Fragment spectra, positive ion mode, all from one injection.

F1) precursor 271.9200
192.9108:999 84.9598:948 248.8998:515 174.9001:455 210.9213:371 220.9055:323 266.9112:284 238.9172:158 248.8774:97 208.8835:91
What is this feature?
Likely inorganic or metal-containing ion. Retention 12.1 min.

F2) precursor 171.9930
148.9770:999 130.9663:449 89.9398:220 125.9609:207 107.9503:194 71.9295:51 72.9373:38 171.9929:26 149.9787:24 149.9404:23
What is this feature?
Likely inorganic or metal-containing ion. Retention 12.2 min.

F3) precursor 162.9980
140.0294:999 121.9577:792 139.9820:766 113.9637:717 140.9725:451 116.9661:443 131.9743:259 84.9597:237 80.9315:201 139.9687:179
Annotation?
Likely inorganic or metal-containing ion. Retention 12.2 min.

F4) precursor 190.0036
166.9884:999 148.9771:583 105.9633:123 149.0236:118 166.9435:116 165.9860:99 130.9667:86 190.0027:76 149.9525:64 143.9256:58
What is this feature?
Likely inorganic or metal-containing ion. Retention 12.2 min.

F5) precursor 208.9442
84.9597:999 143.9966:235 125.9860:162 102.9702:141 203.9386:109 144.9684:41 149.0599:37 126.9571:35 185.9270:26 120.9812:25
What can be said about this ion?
Likely inorganic or metal-containing ion. Retention 12.2 min.

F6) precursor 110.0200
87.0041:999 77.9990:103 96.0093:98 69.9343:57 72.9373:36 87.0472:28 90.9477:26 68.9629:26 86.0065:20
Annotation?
Probably not a sample metabolite as such: magnesium adduct ion, MgC2H4N3O+. This scan alone may not settle the call. Retention 12.2 min.

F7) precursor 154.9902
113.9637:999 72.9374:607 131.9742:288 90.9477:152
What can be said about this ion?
Likely inorganic or metal-containing ion. Retention 12.2 min.

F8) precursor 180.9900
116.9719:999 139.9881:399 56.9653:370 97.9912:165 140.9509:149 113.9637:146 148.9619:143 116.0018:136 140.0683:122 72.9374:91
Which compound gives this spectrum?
Likely inorganic or metal-containing ion. Retention 12.3 min.

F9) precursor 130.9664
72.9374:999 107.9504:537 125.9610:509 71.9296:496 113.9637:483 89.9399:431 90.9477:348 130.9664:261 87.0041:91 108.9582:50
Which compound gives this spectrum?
Likely inorganic or metal-containing ion. Retention 12.3 min.

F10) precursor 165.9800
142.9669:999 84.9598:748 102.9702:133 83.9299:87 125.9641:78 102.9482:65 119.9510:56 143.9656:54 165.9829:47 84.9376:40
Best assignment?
Likely inorganic or metal-containing ion. Retention 12.3 min.

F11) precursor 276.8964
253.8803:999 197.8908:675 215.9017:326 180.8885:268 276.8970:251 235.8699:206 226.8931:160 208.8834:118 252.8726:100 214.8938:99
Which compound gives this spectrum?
Likely inorganic or metal-containing ion. Retention 12.3 min.

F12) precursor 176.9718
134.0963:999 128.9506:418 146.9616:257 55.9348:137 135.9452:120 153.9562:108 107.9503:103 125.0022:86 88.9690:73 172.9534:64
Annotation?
Likely inorganic or metal-containing ion. Retention 12.3 min.

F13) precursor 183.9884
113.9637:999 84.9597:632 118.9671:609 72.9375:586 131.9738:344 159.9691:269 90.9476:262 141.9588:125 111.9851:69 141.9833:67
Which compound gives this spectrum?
Likely inorganic or metal-containing ion. Retention 12.3 min.

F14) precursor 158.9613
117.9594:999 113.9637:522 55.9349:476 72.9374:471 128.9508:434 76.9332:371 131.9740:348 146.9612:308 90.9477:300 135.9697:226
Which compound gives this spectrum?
Likely inorganic or metal-containing ion. Retention 12.3 min.

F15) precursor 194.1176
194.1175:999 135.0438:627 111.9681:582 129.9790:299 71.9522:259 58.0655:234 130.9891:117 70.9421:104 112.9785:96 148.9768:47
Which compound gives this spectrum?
Neutral losses: C3H9N to 135.0438. Assigned ions: 135.0438 C8H7O2+, 58.0655 C3H8N+. Ion C11H16NO2+, likely [M]+ of C11H16NO2; structure open. Retention 12.4 min.

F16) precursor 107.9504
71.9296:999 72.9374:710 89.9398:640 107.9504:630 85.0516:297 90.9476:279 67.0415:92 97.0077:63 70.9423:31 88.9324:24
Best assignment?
Likely inorganic or metal-containing ion. Retention 12.4 min.

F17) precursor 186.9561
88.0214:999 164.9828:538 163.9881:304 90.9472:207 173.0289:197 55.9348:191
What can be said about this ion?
Likely inorganic or metal-containing ion. This scan alone may not settle the call. Retention 12.4 min.

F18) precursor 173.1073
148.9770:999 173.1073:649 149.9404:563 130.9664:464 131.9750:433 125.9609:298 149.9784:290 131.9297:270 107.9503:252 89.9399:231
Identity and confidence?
Likely inorganic or metal-containing ion. Retention 12.4 min.

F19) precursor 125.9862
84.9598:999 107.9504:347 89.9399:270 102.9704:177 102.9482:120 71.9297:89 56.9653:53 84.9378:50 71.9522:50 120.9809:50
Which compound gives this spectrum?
Likely inorganic or metal-containing ion. Retention 12.5 min.

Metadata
MS platform: Q Exactive
Study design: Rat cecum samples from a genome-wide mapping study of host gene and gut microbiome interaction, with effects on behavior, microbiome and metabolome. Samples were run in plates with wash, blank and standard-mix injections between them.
Run type: blank
Method: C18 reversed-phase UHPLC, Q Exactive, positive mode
Study: SEED - Rat Cecum
